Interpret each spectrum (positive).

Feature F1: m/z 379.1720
(79.0538,230) (C6H7+)
(91.0542,98) (C7H7+)
(93.0693,106) (C7H9+)
(121.1007,247) (C9H13+)
(130.0805,71)
(135.0804,65) (C9H11O+)
(149.1297,72)
(161.1305,115)
(177.1281,287) (C12H17O+)
(237.1455,246) (C12H22NaO3+)
(238.1553,70)
(259.1301,141) (C14H20NaO3+)
(261.1447,83) (C14H22NaO3+)
(319.1491,811) (C16H24NaO5+ loss of C2H4O2)
(320.1527,215)
(321.1652,411) (C16H26NaO5+ loss of C2H2O2)
(322.1681,113)
(379.1705,1000) (C18H28NaO7+ (precursor))
Result: Ion C18H28NaO7+, likely [M+Na]+ of C18H28O7; structure open. Class: Carboxylic acids and derivatives. A better scan would help confirm this. (p = 0.92). tR 186 s.

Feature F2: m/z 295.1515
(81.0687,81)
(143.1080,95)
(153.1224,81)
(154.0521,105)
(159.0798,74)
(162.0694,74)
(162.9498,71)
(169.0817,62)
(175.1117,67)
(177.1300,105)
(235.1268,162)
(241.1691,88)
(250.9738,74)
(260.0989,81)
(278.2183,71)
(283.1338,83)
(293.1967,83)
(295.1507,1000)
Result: Ion formula probably C14H24NaO5+. A better scan would help confirm this. tR 184 s.

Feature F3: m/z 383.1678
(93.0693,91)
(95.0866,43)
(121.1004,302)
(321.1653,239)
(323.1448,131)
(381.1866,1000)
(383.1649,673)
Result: Ion C17H28NaO8+, likely [M+Na]+ of C17H28O8; structure open. tR 186 s.

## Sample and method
Sample origin: Homo sapiens
Acquired on: maXis
Preparation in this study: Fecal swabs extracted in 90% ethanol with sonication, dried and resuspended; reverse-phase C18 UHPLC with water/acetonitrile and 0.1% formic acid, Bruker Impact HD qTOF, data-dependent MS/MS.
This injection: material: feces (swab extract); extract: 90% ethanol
Study: AMG 500 09202016
